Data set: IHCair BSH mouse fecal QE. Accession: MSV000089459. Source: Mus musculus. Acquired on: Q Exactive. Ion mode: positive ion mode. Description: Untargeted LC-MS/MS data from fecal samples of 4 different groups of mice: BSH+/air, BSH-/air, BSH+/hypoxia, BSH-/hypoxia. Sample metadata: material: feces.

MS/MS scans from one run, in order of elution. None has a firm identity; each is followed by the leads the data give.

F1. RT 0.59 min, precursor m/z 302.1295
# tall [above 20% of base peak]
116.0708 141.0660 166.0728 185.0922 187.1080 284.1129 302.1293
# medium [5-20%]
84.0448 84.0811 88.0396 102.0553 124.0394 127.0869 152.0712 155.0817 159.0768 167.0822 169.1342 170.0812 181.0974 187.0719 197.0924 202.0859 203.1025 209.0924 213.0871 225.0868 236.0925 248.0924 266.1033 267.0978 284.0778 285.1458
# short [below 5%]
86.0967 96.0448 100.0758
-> Fragments with one fitting formula: 169.1342 C9H17N2O+, 167.0822 C8H11N2O2+, 166.0728 C6H8N5O+, 159.0768 C6H11N2O3+, 155.0817 C7H11N2O2+, 141.0660 C6H9N2O2+, 127.0869 C6H11N2O+, 102.0553 C4H8NO2+, 88.0396 C3H6NO2+, 84.0811 C5H10N+, 84.0448 C4H6NO+.

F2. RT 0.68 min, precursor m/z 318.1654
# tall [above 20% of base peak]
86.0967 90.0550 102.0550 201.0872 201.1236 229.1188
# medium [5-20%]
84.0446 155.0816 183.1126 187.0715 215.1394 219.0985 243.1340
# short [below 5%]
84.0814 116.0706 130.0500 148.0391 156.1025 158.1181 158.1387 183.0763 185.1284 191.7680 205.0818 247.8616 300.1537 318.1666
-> [M+H]+ of C13H23N3O6; a weak lead is Val-Glu-Ala, CC(NC(=O)C(CCC(=O)O)NC(=O)C(N)C(C)C)C(=O)O or something close to it. Likely class: Polypeptides.
Candidates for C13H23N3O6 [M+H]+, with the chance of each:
  Val-Glu-Ala, CC(NC(=O)C(CCC(=O)O)NC(=O)C(N)C(C)C)C(=O)O 45%
  Val-Ala-Glu, CC(NC(=O)C(N)C(C)C)C(=O)NC(CCC(=O)O)C(=O)O 7%
  not listed 48%
Peaks:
  84.0446 C4H6NO+
  86.0967 C5H12N+
  90.0550 C3H8NO2+
  102.0550 C4H8NO2+
  155.0816 C7H11N2O2+
  183.1126 C9H15N2O2+
  187.0715 C7H11N2O4+
  201.0872 C8H13N2O4+
  201.1236 C9H17N2O3+
  205.0818 C7H13N2O5+
  215.1394 C10H19N2O3+
  219.0985 C8H15N2O5+
  229.1188 C10H17N2O4+
  243.1340 C11H19N2O4+
  318.1666 precursor

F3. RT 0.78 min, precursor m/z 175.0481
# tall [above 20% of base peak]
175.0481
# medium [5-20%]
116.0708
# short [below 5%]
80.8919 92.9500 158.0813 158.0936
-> Composition C7H8N2NaO2+; not identified further. This ion alone may not settle the call.

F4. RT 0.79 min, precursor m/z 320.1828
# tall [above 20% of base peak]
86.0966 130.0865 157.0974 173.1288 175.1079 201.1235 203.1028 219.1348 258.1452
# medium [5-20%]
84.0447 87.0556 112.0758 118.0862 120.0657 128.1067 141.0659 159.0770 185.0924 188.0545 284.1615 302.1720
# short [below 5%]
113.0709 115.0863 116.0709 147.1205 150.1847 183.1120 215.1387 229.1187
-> [M+H]+ of C13H25N3O6; a weak lead is Thr-Thr-Val, CC(C)C(NC(=O)C(NC(=O)C(N)C(C)O)C(C)O)C(=O)O or something close to it.
Candidates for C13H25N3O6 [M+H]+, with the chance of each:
  Thr-Thr-Val, CC(C)C(NC(=O)C(NC(=O)C(N)C(C)O)C(C)O)C(=O)O 54%
  not listed 46%
Peaks:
  84.0447 C4H6NO+
  86.0966 C5H12N+
  87.0556 C3H7N2O+
  112.0758 C6H10NO+
  118.0862 C5H12NO2+
  120.0657 C4H10NO3+
  128.1067 C7H14NO+
  130.0865 C6H12NO2+
  141.0659 C6H9N2O2+
  157.0974 C7H13N2O2+
  159.0770 C6H11N2O3+
  173.1288 C8H17N2O2+
  175.1079 C7H15N2O3+
  185.0924 C8H13N2O3+
  201.1235 C9H17N2O3+
  203.1028 C8H15N2O4+
  219.1348 C9H19N2O4+
  258.1452 C11H20N3O4+
  284.1615 C13H22N3O4+
  302.1720 C13H24N3O5+

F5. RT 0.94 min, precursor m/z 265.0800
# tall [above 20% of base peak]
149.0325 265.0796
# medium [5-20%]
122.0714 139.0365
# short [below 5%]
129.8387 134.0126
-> [M+Na]+ of C10H14N2O5, probably Thymidine, Cc1cn(C2CC(O)C(CO)O2)c(=O)[nH]c1=O. Likely class: Pyrimidine nucleosides.
Candidates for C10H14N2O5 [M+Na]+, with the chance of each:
  Thymidine, Cc1cn(C2CC(O)C(CO)O2)c(=O)[nH]c1=O 77%
  not listed 23%
Peaks:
  139.0365 C5H8NaO3+
  149.0325 C5H6N2NaO2+
  265.0796 precursor

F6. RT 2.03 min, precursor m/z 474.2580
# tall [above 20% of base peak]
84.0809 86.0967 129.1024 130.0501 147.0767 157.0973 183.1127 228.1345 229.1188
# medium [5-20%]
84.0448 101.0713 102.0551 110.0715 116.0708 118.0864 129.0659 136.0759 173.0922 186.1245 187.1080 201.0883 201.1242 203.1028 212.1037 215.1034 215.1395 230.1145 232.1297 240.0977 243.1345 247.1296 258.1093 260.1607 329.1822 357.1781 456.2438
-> Tentative composition C20H36N5O8+.
Peaks:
  84.0448 C4H6NO+
  84.0809 C5H10N+
  86.0967 C5H12N+
  101.0713 C4H9N2O+
  102.0551 C4H8NO2+
  110.0715 C5H8N3+
  116.0708 C5H10NO2+
  118.0864 C5H12NO2+
  129.0659 C5H9N2O2+
  129.1024 C6H13N2O+
  130.0501 C5H8NO3+
  136.0759 C8H10NO+
  147.0767 C5H11N2O3+
  157.0973 C7H13N2O2+
  173.0922 C7H13N2O3+
  183.1127 C9H15N2O2+
  186.1245 C8H16N3O2+
  187.1080 C8H15N2O3+
  201.1242 C9H17N2O3+
  203.1028 C8H15N2O4+
  212.1037 C9H14N3O3+
  215.1034 C9H15N2O4+
  215.1395 C10H19N2O3+
  228.1345 C10H18N3O3+
  229.1188 C10H17N2O4+
  230.1145 C9H16N3O4+
  232.1297 C9H18N3O4+
  240.0977 C10H14N3O4+
  243.1345 C11H19N2O4+
  247.1296 C10H19N2O5+
  258.1093 C10H16N3O5+
  260.1607 C11H22N3O4+
  329.1822 C14H25N4O5+
  357.1781 C15H25N4O6+

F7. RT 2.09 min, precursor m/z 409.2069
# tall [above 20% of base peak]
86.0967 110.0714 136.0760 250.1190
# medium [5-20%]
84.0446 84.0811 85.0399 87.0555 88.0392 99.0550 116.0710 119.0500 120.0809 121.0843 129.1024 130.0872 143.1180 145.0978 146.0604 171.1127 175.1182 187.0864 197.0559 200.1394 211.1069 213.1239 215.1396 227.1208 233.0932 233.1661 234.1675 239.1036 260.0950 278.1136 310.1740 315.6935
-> C19H29N4O6+; most likely C19H28N4O6 as [M+H]+. No structure assigned. Likely class: Polypeptides. This scan alone may not settle the call.
Peaks:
  84.0446 C4H6NO+
  84.0811 C5H10N+
  85.0399 C3H5N2O+
  86.0967 C5H12N+
  87.0555 C3H7N2O+
  88.0392 C3H6NO2+
  99.0550 C4H7N2O+
  110.0714 C5H8N3+
  116.0710 C5H10NO2+
  119.0500 C8H7O+
  120.0809 C8H10N+
  129.1024 C6H13N2O+
  130.0872 C6H12NO2+
  136.0760 C8H10NO+
  143.1180 C7H15N2O+
  145.0978 C6H13N2O2+
  146.0604 C9H8NO+
  171.1127 C8H15N2O2+
  187.0864 C11H11N2O+
  197.0559 C8H9N2O4+
  200.1394 C9H18N3O2+
  213.1239 C10H17N2O3+
  215.1396 C10H19N2O3+
  233.0932 C12H13N2O3+
  233.1661 C14H21N2O+
  239.1036 C11H15N2O4+
  250.1190 C12H16N3O3+
  278.1136 C13H16N3O4+

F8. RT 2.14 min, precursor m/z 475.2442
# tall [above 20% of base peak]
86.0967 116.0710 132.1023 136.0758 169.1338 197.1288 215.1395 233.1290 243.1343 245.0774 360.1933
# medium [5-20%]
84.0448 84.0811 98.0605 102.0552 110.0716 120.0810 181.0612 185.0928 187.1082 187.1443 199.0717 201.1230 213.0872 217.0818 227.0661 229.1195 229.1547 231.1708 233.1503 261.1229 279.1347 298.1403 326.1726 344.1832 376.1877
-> Tentative formulas, best first: C25H35N2O7+ (97% of fragment height). Under C25H35N2O7+: fragment formulas: 279.1347 C14H19N2O4+, 261.1229 C14H17N2O3+, 245.0774 C9H13N2O6+, 243.1343 C11H19N2O4+, 233.1503 C10H21N2O4+, 233.1290 C13H17N2O2+, 231.1708 C11H23N2O3+, 229.1547 C11H21N2O3+, 229.1195 C10H17N2O4+, 227.0661 C9H11N2O5+, 217.0818 C8H13N2O5+, 215.1395 C10H19N2O3+, 213.0872 C9H13N2O4+, 201.1230 C9H17N2O3+, 199.0717 C8H11N2O4+, 197.1288 C10H17N2O2+, 187.1443 C9H19N2O2+, 187.1082 C8H15N2O3+, 185.0928 C8H13N2O3+, 181.0612 C8H9N2O3+, 169.1338 C9H17N2O+, 136.0758 C8H10NO+, 132.1023 C6H14NO2+, 120.0810 C8H10N+, 116.0710 C5H10NO2+, 102.0552 C4H8NO2+, 98.0605 C5H8NO+, 86.0967 C5H12N+, 84.0811 C5H10N+, 84.0448 C4H6NO+.
